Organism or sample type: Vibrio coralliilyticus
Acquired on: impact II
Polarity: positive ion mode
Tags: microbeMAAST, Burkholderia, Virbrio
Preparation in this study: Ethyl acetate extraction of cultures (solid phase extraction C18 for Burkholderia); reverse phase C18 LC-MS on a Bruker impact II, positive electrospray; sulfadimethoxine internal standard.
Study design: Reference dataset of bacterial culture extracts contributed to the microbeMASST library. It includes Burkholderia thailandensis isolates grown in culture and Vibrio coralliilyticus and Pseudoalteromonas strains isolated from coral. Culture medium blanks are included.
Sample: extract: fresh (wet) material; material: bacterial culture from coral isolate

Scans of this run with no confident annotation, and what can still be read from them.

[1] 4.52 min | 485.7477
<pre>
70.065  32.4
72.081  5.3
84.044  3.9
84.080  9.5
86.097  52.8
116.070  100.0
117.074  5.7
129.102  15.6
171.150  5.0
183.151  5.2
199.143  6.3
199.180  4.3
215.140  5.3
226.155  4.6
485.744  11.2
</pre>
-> Small ions: 129.102 C6H13N2O+, 116.070 C5H10NO2+, 86.097 C5H12N+, 84.080 C5H10N+, 72.081 C4H10N+, 70.065 C4H8N+. Often a marker: 86.097 (leucine or isoleucine immonium), 70.065 (proline immonium); isomers are possible. No formula scored well. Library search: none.

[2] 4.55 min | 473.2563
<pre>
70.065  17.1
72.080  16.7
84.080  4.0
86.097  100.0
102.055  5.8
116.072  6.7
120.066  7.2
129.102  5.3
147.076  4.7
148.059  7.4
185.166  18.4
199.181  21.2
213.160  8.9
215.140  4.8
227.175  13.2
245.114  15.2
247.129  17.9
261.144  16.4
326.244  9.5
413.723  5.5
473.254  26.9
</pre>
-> Small ions: 120.066 C4H10NO3+, 102.055 C4H8NO2+, 86.097 C5H12N+, 72.080 C4H10N+, 70.065 C4H8N+. Often a marker: 86.097 (leucine or isoleucine immonium), 70.065 (proline immonium); isomers are possible. No formula scored well. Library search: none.

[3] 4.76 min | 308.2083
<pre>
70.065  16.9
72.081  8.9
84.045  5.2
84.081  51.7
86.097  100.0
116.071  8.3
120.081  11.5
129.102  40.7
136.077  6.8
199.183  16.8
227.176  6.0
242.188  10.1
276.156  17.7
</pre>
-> Small ions: 129.102 C6H13N2O+, 120.081 C8H10N+, 116.071 C5H10NO2+, 86.097 C5H12N+, 84.081 C5H10N+, 84.045 C4H6NO+, 72.081 C4H10N+, 70.065 C4H8N+. Often a marker: 86.097 (leucine or isoleucine immonium), 84.081 (lysine or pipecolate immonium), 70.065 (proline immonium); isomers are possible. No formula scored well. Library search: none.

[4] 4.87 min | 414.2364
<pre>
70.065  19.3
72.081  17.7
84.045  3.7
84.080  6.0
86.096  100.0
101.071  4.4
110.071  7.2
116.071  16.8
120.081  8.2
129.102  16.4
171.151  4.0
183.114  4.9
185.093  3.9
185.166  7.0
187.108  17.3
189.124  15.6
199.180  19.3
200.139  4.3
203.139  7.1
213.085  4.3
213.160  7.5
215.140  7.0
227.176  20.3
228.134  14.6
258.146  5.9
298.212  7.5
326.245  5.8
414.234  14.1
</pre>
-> Likely formula C18H31N5O6 ([M+H]+, ion C18H32N5O6+).
Peaks: m/z 70.065 C4H8N+; m/z 72.081 C4H10N+; m/z 84.080 C5H10N+; m/z 86.096 C5H12N+; m/z 101.071 C4H9N2O+; m/z 110.071 C5H8N3+; m/z 116.071 C5H10NO2+; m/z 120.081 C8H10N+; m/z 129.102 C6H13N2O+; m/z 187.108 C8H15N2O3+; m/z 189.124 C8H17N2O3+; m/z 199.180 C11H23N2O+; m/z 200.139 C9H18N3O2+; m/z 203.139 C9H19N2O3+; m/z 213.160 C11H21N2O2+; m/z 215.140 C10H19N2O3+; m/z 227.176 C12H23N2O2+; m/z 228.134 C10H18N3O3+; m/z 298.212 C15H28N3O3+; m/z 326.245 C17H32N3O3+; m/z 414.234 precursor
Ranked candidates for C18H31N5O6 [M+H]+: CC(C)CC(N)C(=O)NC(CC(N)=O)C(=O)NC(C)C(=O)N1CCCC1C(=O)O (in silico) 8%; CCC(C)C(N)C(=O)NC(CC(N)=O)C(=O)NC(C)C(=O)N1CCCC1C(=O)O (in silico) 4%; other 88%

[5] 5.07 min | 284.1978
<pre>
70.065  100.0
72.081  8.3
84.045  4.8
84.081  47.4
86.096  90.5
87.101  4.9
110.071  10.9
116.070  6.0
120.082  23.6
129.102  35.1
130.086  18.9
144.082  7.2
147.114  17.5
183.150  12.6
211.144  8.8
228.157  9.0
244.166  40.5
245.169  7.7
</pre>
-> Likely formula C14H25N3O3 ([M+H]+, ion C14H26N3O3+).
Peaks: m/z 70.065 C4H8N+; m/z 72.081 C4H10N+; m/z 84.045 C4H6NO+; m/z 84.081 C5H10N+; m/z 86.096 C5H12N+; m/z 110.071 C5H8N3+; m/z 116.070 C5H10NO2+; m/z 120.082 C8H10N+; m/z 129.102 C6H13N2O+; m/z 130.086 C6H12NO2+; m/z 211.144 C11H19N2O2+; m/z 244.166 C11H22N3O3+

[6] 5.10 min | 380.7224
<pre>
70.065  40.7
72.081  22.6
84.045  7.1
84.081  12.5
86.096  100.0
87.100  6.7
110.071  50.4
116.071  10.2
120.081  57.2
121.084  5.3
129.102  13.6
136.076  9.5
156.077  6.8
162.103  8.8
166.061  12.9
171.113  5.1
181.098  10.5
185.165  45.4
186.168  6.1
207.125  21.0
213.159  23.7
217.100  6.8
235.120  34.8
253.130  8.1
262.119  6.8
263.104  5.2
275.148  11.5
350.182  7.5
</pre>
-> Small ions: 156.077 C6H10N3O2+, 136.076 C8H10NO+, 129.102 C6H13N2O+, 120.081 C8H10N+, 116.071 C5H10NO2+, 86.096 C5H12N+, 84.081 C5H10N+, 84.045 C4H6NO+, 72.081 C4H10N+, 70.065 C4H8N+. Often a marker: 120.081 (phenylalanine immonium), 86.096 (leucine or isoleucine immonium), 70.065 (proline immonium); isomers are possible. No formula scored well. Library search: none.

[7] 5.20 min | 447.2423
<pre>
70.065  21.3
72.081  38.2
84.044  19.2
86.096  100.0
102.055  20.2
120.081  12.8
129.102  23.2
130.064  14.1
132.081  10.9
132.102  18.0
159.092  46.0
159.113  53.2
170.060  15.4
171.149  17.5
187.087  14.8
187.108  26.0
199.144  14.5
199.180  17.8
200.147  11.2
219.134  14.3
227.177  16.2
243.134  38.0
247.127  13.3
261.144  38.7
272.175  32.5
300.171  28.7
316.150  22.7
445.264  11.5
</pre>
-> Small ions: 171.149 C9H19N2O+, 159.092 C10H11N2+, 132.102 C6H14NO2+, 132.081 C9H10N+, 120.081 C8H10N+, 102.055 C4H8NO2+, 86.096 C5H12N+, 84.044 C4H6NO+, 72.081 C4H10N+, 70.065 C4H8N+. Often a marker: 159.092 (tryptophan immonium), 86.096 (leucine or isoleucine immonium), 84.044 (glutamate or glutamine fragment); isomers are possible. No formula scored well. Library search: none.

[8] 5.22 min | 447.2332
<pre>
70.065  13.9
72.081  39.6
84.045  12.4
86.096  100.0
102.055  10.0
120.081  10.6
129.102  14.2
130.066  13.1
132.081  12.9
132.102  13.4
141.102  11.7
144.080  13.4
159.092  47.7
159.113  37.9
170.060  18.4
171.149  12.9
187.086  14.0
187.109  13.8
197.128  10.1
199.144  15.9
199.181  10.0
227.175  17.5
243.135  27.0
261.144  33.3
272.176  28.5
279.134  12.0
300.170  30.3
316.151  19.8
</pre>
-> Small ions: 159.113 C7H15N2O2+, 159.092 C10H11N2+, 144.080 C10H10N+, 141.102 C7H13N2O+, 132.081 C9H10N+, 130.066 C9H8N+, 129.102 C6H13N2O+, 120.081 C8H10N+, 102.055 C4H8NO2+, 86.096 C5H12N+, 84.045 C4H6NO+, 72.081 C4H10N+, 70.065 C4H8N+. Often a marker: 159.092 (tryptophan immonium), 86.096 (leucine or isoleucine immonium); isomers are possible. Tentative formulas, best first: C19H32N6NaO5+, score 0.40; C24H35N2O4S+, score 0.32. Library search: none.

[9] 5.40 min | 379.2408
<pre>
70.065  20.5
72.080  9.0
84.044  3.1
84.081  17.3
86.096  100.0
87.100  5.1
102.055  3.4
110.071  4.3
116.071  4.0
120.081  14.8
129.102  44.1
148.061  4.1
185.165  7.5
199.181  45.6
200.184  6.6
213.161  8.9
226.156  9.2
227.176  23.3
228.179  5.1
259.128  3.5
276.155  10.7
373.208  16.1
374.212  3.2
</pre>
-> Small ions: 129.102 C6H13N2O+, 120.081 C8H10N+, 86.096 C5H12N+, 84.081 C5H10N+, 72.080 C4H10N+, 70.065 C4H8N+. Often a marker: 86.096 (leucine or isoleucine immonium), 84.081 (lysine or pipecolate immonium), 70.065 (proline immonium); isomers are possible. No formula scored well. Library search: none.

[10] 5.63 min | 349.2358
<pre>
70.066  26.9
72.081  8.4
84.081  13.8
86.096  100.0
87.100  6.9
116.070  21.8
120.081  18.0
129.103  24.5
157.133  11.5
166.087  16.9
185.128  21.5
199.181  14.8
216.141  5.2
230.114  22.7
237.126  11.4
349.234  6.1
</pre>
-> Small ions: 129.103 C6H13N2O+, 120.081 C8H10N+, 116.070 C5H10NO2+, 86.096 C5H12N+, 84.081 C5H10N+, 72.081 C4H10N+, 70.066 C4H8N+. Often a marker: 120.081 (phenylalanine immonium), 86.096 (leucine or isoleucine immonium), 70.066 (proline immonium); isomers are possible. Tentative formulas, best first: C17H29N6O2+, score 0.16. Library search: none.

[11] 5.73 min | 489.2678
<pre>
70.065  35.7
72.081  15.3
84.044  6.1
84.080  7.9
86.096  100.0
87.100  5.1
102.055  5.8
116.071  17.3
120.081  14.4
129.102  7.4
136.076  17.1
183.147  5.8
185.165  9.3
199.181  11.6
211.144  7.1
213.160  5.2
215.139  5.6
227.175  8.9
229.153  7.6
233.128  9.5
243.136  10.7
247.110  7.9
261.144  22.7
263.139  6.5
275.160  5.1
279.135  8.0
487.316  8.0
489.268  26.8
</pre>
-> Small ions: 136.076 C8H10NO+, 129.102 C6H13N2O+, 120.081 C8H10N+, 116.071 C5H10NO2+, 102.055 C4H8NO2+, 86.096 C5H12N+, 84.080 C5H10N+, 84.044 C4H6NO+, 72.081 C4H10N+, 70.065 C4H8N+. Often a marker: 136.076 (tyrosine immonium), 86.096 (leucine or isoleucine immonium), 70.065 (proline immonium); isomers are possible. No formula scored well. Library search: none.

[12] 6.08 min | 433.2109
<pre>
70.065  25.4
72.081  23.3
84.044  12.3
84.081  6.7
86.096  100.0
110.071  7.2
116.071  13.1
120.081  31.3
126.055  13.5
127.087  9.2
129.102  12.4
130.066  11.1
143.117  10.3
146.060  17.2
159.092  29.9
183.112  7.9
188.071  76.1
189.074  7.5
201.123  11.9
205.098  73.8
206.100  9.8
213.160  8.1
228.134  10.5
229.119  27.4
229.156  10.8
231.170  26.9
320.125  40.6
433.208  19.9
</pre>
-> Tentatively CCC(C)C(N)C(=O)NC(CC(=O)O)C(=O)NC(Cc1c[nH]c2ccccc12)C(=O)O or a related isomer (C21H28N4O6, [M+H]+).
Peaks: m/z 70.065 C4H8N+; m/z 72.081 C4H10N+; m/z 84.044 C4H6NO+; m/z 84.081 C5H10N+; m/z 86.096 C5H12N+; m/z 110.071 C5H8N3+; m/z 116.071 C5H10NO2+; m/z 120.081 C8H10N+; m/z 126.055 C6H8NO2+; m/z 127.087 C6H11N2O+; m/z 129.102 C6H13N2O+; m/z 130.066 C9H8N+; m/z 143.117 C7H15N2O+; m/z 146.060 C9H8NO+; m/z 159.092 C10H11N2+; m/z 188.071 C11H10NO2+; m/z 201.123 C9H17N2O3+; m/z 205.098 C11H13N2O2+; m/z 213.160 C11H21N2O2+; m/z 228.134 C10H18N3O3+; m/z 229.119 C10H17N2O4+; m/z 229.156 C14H19N3+•; m/z 231.170 C11H23N2O3+; m/z 433.208 precursor
Ranked candidates for C21H28N4O6 [M+H]+: CCC(C)C(N)C(=O)NC(CC(=O)O)C(=O)NC(Cc1c[nH]c2ccccc12)C(=O)O 60%; other 40%

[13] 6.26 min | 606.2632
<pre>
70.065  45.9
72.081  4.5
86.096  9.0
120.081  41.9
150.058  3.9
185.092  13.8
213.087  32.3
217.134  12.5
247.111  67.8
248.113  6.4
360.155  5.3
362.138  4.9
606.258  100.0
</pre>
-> Small ions: 120.081 C8H10N+, 86.096 C5H12N+, 72.081 C4H10N+, 70.065 C4H8N+. Often a marker: 120.081 (phenylalanine immonium), 70.065 (proline immonium); isomers are possible. No formula scored well. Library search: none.

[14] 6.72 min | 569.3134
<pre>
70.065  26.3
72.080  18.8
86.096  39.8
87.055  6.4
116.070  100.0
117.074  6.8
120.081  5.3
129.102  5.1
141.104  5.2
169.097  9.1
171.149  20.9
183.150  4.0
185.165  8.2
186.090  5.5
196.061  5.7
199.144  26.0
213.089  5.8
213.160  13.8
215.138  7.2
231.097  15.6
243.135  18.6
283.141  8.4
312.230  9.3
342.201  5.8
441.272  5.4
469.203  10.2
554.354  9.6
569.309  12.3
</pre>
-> Small ions: 129.102 C6H13N2O+, 120.081 C8H10N+, 116.070 C5H10NO2+, 87.055 C3H7N2O+, 86.096 C5H12N+, 72.080 C4H10N+, 70.065 C4H8N+. Often a marker: 86.096 (leucine or isoleucine immonium), 70.065 (proline immonium); isomers are possible. No formula scored well. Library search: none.

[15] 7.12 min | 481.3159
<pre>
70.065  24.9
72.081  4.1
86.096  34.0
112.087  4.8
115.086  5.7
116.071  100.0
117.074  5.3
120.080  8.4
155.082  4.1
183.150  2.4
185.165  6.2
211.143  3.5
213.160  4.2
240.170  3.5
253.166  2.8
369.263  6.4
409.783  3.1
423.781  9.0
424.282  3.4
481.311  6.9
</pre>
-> Small ions: 120.080 C8H10N+, 116.071 C5H10NO2+, 115.086 C5H11N2O+, 86.096 C5H12N+, 70.065 C4H8N+. Often a marker: 86.096 (leucine or isoleucine immonium), 70.065 (proline immonium); isomers are possible. No formula scored well. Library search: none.

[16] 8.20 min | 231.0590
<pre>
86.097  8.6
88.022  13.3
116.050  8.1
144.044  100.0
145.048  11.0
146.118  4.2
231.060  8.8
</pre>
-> [M+H]+ of C12H10N2OS; best candidate, uncertain: 3-(4,5-dihydro-1,3-thiazole-2-carbonyl)-1H-indole, O=C(C1=NCCS1)c1c[nH]c2ccccc12.
Peaks: m/z 88.022 C3H6NS+; m/z 116.050 C8H6N+; m/z 144.044 C9H6NO+; m/z 231.060 precursor
Ranked candidates for C12H10N2OS [M+H]+: 3-(4,5-dihydro-1,3-thiazole-2-carbonyl)-1H-indole, O=C(C1=NCCS1)c1c[nH]c2ccccc12 56%; other 44%

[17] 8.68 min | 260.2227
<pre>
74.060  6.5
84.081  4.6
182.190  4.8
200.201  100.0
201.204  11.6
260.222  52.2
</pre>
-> Likely formula C14H29NO3 ([M+H]+, ion C14H30NO3+).
Peaks: m/z 74.060 C3H8NO+; m/z 84.081 C5H10N+; m/z 182.190 C12H24N+; m/z 200.201 C12H26NO+; m/z 260.222 precursor

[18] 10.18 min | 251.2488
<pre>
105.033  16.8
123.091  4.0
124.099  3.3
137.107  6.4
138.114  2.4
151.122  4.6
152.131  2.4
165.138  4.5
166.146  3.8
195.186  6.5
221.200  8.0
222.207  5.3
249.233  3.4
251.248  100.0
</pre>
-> Likely formula C16H30N2 ([M+H]+, ion C16H31N2+).
Peaks: m/z 123.091 C7H11N2+; m/z 137.107 C8H13N2+; m/z 151.122 C9H15N2+; m/z 165.138 C10H17N2+; m/z 195.186 C12H23N2+; m/z 221.200 C14H25N2+; m/z 251.248 precursor

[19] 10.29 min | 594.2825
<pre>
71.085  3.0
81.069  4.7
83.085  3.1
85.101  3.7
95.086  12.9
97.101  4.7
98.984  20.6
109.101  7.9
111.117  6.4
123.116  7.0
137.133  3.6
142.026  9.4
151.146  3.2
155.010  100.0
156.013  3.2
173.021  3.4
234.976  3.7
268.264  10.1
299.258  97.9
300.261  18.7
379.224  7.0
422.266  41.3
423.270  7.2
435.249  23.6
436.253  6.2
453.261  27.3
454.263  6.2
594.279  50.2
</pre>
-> Precursor loses C2H8NO4P to 453.261. Small ions: 123.116 C9H15+, 111.117 C8H15+, 109.101 C8H13+, 95.086 C7H11+. No formula scored well. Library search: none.
